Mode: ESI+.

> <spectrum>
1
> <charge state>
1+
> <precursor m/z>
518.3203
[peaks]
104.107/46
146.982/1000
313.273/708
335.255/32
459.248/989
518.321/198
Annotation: A weak lead: LPC 16:0, C24H50NO7P, [M+Na]+. Estimated probability 0.64. RT = 7.3 min.
Annotated peaks: 104.107 C5H14NO+; 146.982 C2H5NaO4P+; 313.273 C19H37O3+; 459.248 C21H41NaO7P+ (C3H9N lost); 518.321 C24H50NNaO7P+ (precursor)

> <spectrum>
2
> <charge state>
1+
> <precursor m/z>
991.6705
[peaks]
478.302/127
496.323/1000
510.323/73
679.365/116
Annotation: Ion formula probably C48H101N2O14P2+. This scan alone may not settle the call. Estimated probability 0.76. RT = 7.2 min.
Annotated peaks: 478.302 C23H44NO9+; 679.365 C28H61N2O12P2+

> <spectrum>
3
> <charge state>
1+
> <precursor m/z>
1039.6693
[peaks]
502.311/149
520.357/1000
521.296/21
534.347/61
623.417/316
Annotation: Ion formula probably C52H101N2O14P2+. This scan alone may not settle the call. Much of the strong signal is not assigned to this ion. RT = 6.8 min

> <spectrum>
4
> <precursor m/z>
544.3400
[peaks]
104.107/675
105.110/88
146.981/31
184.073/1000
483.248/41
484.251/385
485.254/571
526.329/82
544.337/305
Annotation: Probably LPC 20:4, C28H50NO7P, as [M+H]+. Estimated probability 0.75. RT = 6.9 min.
Annotated peaks: 104.107 C5H14NO+; 184.073 C5H15NO4P+; 526.329 C28H49NO6P+ (H2O lost); 544.337 C28H51NO7P+ (precursor)

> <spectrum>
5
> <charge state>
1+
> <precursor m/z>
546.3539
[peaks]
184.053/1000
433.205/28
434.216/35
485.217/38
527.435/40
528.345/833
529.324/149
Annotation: Ion formula probably C28H53NO7P+. This scan alone may not settle the call. RT = 7.0 min

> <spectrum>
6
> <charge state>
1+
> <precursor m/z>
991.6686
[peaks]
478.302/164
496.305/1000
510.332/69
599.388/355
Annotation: The ion is C48H101N2O14P2+. This scan alone may not settle the call. Estimated probability 0.96. RT = 7.5 min.
Annotated peaks: 478.302 C23H44NO9+; 496.305 C30H42NO5+; 510.332 C28H49NO5P+; 599.388 C29H60O10P+

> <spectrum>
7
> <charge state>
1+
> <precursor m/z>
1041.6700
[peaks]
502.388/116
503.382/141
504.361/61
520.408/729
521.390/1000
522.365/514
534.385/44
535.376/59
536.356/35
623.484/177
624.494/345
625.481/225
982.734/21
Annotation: Ion formula probably C52H101N2O14P2+. The selected precursor is its M+2 isotope peak. RT = 6.8 min

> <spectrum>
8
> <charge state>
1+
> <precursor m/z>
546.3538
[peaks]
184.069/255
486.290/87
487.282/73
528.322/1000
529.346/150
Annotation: Ion formula probably C28H53NO7P+. Estimated probability 0.66. RT = 7.4 min.
Annotated peaks: 487.282 C25H44O7P+ (C3H9N lost); 528.322 C28H49O7P+•

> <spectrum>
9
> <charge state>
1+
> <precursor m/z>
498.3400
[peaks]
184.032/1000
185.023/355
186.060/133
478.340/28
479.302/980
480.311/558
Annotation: Ion formula probably C27H48NO7+. This scan alone may not settle the call. RT = 7.2 min

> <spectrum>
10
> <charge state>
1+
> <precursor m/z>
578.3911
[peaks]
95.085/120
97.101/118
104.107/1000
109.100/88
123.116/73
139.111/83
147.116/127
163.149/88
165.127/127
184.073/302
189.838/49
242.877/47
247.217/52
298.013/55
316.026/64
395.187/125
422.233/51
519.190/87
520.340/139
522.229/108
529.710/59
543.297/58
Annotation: Small ions: 165.127 C11H17O+, 163.149 C12H19+, 147.116 C11H15+, 123.116 C9H15+, 109.100 C8H13+, 104.107 C5H14NO+, 97.101 C7H13+, 95.085 C7H11+. Possible markers: 104.107 (choline). RT = 6.8 min

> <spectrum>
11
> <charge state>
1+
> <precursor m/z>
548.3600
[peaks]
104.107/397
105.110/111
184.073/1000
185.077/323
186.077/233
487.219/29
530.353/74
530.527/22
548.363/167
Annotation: A weak lead: LPC 20:3, C28H52NO7P, [M+H]+. The selected precursor is its M+2 isotope peak. Estimated probability 0.62. RT = 7.3 min

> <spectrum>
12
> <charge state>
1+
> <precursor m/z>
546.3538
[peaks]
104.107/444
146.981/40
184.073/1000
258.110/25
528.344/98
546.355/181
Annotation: Probably LPC 20:3, C28H52NO7P, as [M+H]+. Estimated probability 0.72. RT = 7.4 min.
Annotated peaks: 104.107 C5H14NO+; 184.073 C5H15NO4P+; 528.344 C28H51NO6P+ (H2O lost); 546.355 C28H53NO7P+ (precursor)

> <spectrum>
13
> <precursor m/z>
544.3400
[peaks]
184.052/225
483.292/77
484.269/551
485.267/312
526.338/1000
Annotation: The ion is C28H51NO7P+. This scan alone may not settle the call. Much of the strong signal is not assigned to this ion. RT = 6.9 min

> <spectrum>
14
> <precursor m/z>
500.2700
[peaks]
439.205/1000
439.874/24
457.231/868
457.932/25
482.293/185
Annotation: The ion is C23H44NNaO7P+. This scan alone may not settle the call. RT = 7.0 min

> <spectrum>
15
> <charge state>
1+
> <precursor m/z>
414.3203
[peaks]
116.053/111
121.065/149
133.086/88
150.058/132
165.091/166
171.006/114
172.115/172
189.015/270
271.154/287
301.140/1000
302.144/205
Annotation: Small ions: 133.086 C6H13O3+, 121.065 C8H9O+. RT = 7.0 min

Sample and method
Mass spectrometer: LTQ Velos ETD
Method: LC-MS/MS lipidomics positive mode
Run type: pooled QC
Dataset: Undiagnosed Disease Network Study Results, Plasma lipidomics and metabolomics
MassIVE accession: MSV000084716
